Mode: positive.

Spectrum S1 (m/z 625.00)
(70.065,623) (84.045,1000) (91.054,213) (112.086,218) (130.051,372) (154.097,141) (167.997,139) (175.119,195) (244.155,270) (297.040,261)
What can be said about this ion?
Reads as inorganic or metal-containing ion. A better scan would help confirm this. RT 0.8 min.

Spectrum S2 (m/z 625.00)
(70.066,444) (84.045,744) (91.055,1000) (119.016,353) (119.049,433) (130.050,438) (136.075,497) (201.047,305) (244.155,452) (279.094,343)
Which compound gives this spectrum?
Reads as inorganic or metal-containing ion. A better scan would help confirm this. RT 0.8 min.

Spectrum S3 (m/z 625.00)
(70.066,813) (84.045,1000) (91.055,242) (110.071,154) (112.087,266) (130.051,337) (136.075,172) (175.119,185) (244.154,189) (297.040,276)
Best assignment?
Reads as inorganic or metal-containing ion. A better scan would help confirm this. RT 0.8 min.

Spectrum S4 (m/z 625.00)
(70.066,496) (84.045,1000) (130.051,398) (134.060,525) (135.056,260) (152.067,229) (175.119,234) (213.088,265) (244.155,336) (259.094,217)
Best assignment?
Reads as inorganic or metal-containing ion. A better scan would help confirm this. RT 0.7 min.

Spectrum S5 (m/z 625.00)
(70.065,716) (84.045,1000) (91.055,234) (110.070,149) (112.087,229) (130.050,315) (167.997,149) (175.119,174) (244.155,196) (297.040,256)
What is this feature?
Reads as inorganic or metal-containing ion. A better scan would help confirm this. RT 0.8 min.

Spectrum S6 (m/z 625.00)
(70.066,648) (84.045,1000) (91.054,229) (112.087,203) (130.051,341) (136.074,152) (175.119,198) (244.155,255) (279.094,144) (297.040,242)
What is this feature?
Reads as inorganic or metal-containing ion. A better scan would help confirm this. RT 0.8 min.

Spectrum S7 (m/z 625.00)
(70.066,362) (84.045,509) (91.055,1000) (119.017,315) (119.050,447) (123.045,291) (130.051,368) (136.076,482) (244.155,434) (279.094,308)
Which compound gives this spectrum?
Reads as inorganic or metal-containing ion. A better scan would help confirm this. RT 0.8 min.

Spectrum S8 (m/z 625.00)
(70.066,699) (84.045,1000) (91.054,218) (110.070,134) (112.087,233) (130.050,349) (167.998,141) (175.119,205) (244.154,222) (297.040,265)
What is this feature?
Reads as inorganic or metal-containing ion. A better scan would help confirm this. RT 0.8 min.

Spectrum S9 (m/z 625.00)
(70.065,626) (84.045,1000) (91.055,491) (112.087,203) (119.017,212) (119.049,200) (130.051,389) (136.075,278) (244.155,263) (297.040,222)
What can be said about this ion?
Reads as inorganic or metal-containing ion. A better scan would help confirm this. RT 0.8 min.

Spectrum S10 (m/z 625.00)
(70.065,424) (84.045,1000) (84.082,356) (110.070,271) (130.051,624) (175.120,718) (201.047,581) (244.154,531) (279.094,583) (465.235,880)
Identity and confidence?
Reads as inorganic or metal-containing ion. A better scan would help confirm this. RT 0.7 min.

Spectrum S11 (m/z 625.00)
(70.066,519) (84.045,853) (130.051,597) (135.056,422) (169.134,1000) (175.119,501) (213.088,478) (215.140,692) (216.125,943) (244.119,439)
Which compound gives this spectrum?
Reads as inorganic or metal-containing ion. A better scan would help confirm this. RT 0.7 min.

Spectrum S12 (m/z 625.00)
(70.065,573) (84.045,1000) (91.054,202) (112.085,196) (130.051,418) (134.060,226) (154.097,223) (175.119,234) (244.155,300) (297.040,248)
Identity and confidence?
Reads as inorganic or metal-containing ion. A better scan would help confirm this. RT 0.7 min.

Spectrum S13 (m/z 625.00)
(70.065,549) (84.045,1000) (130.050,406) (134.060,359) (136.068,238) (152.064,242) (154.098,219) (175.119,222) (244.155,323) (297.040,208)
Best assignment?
Reads as inorganic or metal-containing ion. A better scan would help confirm this. RT 0.7 min.

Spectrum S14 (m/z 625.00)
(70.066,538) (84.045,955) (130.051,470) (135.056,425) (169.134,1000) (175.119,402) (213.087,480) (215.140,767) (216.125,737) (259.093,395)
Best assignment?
Reads as inorganic or metal-containing ion. A better scan would help confirm this. RT 0.7 min.

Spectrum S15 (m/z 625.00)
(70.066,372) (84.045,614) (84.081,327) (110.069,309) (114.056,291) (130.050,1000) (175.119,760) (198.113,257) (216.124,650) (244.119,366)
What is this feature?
Reads as inorganic or metal-containing ion. A better scan would help confirm this. RT 0.7 min.

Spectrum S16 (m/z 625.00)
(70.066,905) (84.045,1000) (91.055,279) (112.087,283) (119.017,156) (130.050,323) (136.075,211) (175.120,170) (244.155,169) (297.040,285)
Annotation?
Reads as inorganic or metal-containing ion. A better scan would help confirm this. RT 0.8 min.

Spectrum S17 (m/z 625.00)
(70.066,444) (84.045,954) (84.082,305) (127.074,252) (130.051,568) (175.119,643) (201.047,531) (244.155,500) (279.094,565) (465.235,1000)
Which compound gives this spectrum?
Reads as inorganic or metal-containing ion. A better scan would help confirm this. RT 0.7 min.

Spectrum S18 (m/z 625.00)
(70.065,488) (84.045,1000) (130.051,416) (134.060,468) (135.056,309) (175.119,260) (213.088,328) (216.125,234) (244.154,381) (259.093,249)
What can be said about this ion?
Reads as inorganic or metal-containing ion. A better scan would help confirm this. RT 0.7 min.

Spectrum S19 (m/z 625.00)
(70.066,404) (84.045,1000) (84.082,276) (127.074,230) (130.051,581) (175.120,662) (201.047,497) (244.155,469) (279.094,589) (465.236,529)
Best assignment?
Reads as inorganic or metal-containing ion. A better scan would help confirm this. RT 0.7 min.

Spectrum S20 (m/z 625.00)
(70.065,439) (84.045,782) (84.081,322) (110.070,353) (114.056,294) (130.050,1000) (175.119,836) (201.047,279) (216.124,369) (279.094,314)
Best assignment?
Reads as inorganic or metal-containing ion. A better scan would help confirm this. RT 0.7 min.

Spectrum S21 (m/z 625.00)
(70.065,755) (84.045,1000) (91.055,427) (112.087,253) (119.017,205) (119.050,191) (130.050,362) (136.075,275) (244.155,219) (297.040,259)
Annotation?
Reads as inorganic or metal-containing ion. A better scan would help confirm this. RT 0.8 min.

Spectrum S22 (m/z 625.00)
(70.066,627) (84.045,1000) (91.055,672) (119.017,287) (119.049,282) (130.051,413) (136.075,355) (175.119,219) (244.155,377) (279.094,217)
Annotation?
Reads as inorganic or metal-containing ion. A better scan would help confirm this. RT 0.8 min.

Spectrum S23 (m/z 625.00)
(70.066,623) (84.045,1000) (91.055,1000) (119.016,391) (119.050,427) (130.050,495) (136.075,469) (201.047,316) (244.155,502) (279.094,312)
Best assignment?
Reads as inorganic or metal-containing ion. A better scan would help confirm this. RT 0.8 min.

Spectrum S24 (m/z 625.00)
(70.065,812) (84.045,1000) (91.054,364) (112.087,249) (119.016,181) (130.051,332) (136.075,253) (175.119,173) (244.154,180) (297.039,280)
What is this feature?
Reads as inorganic or metal-containing ion. A better scan would help confirm this. RT 0.8 min.

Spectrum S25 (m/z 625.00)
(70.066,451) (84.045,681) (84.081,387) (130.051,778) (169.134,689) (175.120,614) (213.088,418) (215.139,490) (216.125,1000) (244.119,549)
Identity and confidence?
Reads as inorganic or metal-containing ion. A better scan would help confirm this. RT 0.7 min.

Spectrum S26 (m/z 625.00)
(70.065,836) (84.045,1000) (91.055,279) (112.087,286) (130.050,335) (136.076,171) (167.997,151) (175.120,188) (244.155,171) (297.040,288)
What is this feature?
Reads as inorganic or metal-containing ion. A better scan would help confirm this. RT 0.8 min.

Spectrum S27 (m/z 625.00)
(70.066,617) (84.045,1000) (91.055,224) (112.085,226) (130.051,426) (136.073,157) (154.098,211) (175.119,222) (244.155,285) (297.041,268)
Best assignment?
Reads as inorganic or metal-containing ion. A better scan would help confirm this. RT 0.8 min.

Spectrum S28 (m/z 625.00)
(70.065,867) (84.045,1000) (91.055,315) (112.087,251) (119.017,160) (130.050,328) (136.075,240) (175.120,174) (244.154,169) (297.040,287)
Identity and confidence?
Reads as inorganic or metal-containing ion. A better scan would help confirm this. RT 0.8 min.

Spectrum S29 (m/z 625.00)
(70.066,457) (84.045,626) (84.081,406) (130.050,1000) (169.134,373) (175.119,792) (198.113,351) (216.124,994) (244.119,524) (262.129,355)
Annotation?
Reads as inorganic or metal-containing ion. A better scan would help confirm this. RT 0.7 min.

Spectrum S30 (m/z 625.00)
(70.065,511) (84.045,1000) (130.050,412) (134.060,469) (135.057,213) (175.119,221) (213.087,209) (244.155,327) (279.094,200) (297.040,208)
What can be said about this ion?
Reads as inorganic or metal-containing ion. A better scan would help confirm this. RT 0.7 min.

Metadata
Source given for the study: cover crops
Material: root exudate
Setting: hydroponic
Method: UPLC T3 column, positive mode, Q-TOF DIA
Dataset: CoverCrop RootExudates LCMS/MS DIA
Repository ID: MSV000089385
